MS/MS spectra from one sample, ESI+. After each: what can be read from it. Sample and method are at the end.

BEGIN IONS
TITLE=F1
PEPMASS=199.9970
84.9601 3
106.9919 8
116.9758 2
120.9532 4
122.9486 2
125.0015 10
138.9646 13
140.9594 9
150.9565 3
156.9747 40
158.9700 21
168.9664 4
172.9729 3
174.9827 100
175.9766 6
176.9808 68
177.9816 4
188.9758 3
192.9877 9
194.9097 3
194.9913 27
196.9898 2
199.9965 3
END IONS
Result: Reads as inorganic or metal-containing ion. Confidence 0.80. Retention time: 0.1 min.

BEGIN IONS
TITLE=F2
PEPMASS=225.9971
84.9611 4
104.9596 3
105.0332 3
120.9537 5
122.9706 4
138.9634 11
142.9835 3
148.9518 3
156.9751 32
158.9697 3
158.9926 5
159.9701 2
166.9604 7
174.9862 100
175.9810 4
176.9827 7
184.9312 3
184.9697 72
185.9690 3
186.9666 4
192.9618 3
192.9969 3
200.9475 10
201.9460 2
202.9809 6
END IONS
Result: Reads as inorganic or metal-containing ion. Confidence 0.80. Retention time: 0.1 min.

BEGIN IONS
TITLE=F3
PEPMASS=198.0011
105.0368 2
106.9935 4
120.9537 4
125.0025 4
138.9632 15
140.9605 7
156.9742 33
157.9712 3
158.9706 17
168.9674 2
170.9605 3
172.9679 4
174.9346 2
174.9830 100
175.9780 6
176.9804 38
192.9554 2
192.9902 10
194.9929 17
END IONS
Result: Reads as inorganic or metal-containing ion. Confidence 0.80. Retention time: 0.2 min.

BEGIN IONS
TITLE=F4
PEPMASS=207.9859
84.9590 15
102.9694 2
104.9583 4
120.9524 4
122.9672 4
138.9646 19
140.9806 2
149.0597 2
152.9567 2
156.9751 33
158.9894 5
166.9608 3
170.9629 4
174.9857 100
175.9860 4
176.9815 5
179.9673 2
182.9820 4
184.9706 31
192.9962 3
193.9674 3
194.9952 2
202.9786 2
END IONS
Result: Reads as inorganic or metal-containing ion. Confidence 0.80. Retention time: 0.2 min.

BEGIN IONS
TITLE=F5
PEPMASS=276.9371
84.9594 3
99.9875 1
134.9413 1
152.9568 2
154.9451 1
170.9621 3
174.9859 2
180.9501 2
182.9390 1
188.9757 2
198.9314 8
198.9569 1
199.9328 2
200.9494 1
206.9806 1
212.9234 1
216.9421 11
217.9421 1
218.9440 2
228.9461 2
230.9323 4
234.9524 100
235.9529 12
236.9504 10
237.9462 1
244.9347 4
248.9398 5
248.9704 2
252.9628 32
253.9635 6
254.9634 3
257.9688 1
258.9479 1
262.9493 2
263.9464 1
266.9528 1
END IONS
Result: Reads as inorganic or metal-containing ion. Confidence 0.80. Retention time: 0.4 min.

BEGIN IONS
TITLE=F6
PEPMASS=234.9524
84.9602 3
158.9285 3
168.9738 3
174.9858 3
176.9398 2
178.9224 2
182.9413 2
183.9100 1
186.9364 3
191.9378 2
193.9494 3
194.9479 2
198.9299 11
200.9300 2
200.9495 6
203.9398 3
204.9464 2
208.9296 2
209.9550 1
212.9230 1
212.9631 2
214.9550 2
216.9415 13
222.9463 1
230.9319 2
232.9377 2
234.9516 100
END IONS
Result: Reads as inorganic or metal-containing ion. Confidence 0.80. Retention time: 0.0 min.

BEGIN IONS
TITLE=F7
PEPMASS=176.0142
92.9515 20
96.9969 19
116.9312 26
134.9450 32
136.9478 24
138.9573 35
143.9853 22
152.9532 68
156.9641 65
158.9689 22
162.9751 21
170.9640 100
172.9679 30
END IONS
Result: Reads as inorganic or metal-containing ion. Confidence 0.80. Retention time: 0.1 min.

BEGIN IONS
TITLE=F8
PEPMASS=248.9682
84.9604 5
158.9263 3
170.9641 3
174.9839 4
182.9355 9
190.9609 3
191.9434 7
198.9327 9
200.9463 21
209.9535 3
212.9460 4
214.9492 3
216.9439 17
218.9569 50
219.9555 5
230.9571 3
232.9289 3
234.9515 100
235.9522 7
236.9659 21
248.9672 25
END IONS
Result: Reads as inorganic or metal-containing ion. Confidence 0.80. Retention time: 0.3 min.

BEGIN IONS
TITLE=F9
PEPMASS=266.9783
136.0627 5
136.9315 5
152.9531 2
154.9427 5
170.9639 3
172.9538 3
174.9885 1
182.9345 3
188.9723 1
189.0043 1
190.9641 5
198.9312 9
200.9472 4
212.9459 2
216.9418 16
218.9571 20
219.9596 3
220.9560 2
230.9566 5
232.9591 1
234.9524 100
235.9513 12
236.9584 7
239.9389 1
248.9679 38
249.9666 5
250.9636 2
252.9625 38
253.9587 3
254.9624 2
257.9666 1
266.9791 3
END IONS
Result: Reads as inorganic or metal-containing ion. Confidence 0.80. Retention time: 0.3 min.

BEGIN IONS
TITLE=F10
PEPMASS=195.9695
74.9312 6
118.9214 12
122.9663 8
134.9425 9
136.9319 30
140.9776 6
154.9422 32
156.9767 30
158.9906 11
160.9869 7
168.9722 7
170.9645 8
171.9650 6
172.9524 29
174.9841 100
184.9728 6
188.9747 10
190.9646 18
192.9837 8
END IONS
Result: Reads as inorganic or metal-containing ion. Confidence 0.65. Retention time: 0.3 min.

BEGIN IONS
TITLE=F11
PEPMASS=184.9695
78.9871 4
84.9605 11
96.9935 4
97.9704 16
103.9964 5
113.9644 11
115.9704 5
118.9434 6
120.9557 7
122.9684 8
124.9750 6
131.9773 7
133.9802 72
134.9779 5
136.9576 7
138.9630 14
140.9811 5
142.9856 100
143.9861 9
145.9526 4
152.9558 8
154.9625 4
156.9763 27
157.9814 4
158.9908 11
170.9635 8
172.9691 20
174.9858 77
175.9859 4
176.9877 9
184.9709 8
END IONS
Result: Reads as inorganic or metal-containing ion. Confidence 0.80. Retention time: 0.1 min.

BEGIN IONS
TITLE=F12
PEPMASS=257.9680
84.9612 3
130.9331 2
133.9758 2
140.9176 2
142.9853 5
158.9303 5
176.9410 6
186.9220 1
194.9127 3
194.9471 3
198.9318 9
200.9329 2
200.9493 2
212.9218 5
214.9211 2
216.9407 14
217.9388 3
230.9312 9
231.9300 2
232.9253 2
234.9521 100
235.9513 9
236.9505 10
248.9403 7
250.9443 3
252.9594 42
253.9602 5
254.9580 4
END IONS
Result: Reads as inorganic or metal-containing ion. Confidence 0.80. Retention time: 0.1 min.

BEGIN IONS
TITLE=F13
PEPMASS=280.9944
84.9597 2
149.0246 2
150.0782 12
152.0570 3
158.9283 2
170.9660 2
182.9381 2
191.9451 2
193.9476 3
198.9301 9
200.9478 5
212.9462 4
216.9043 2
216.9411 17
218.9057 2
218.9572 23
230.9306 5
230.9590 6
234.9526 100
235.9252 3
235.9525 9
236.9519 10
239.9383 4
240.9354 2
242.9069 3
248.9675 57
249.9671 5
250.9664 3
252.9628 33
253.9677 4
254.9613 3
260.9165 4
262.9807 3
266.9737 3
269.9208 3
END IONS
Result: Reads as inorganic or metal-containing ion. Confidence 0.80. Retention time: 0.4 min.

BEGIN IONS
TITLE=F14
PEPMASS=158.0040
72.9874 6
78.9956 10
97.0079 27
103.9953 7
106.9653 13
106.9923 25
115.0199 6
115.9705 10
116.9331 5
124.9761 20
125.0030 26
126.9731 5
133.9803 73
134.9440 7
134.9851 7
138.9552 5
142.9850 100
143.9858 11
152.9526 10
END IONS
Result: Reads as inorganic or metal-containing ion. Confidence 0.80. Retention time: 0.1 min.

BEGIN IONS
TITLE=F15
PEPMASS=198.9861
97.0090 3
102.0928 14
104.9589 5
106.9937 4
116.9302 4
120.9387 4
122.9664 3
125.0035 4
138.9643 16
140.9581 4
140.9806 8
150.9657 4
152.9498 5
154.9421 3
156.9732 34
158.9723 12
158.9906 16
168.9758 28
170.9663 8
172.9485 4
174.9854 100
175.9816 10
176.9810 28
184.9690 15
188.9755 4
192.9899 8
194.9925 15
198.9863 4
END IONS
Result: Reads as inorganic or metal-containing ion. Confidence 0.80. Retention time: 0.4 min.

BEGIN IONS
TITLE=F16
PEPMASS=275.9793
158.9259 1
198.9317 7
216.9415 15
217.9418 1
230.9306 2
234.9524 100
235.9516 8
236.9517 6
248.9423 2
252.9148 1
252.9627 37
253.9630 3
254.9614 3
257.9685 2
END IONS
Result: Reads as inorganic or metal-containing ion. Confidence 0.80. Retention time: 0.1 min.

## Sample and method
Organism or sample type: Mus musculus
Instrument: impact
Preparation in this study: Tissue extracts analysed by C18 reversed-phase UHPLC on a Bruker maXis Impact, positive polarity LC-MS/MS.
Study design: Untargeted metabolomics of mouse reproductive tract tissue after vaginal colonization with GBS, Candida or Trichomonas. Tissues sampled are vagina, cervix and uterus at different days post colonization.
Treatment: Trichomonas colonization
Material: vagina
Method: C18 RP-UHPLC positive maXis Impact
Accession: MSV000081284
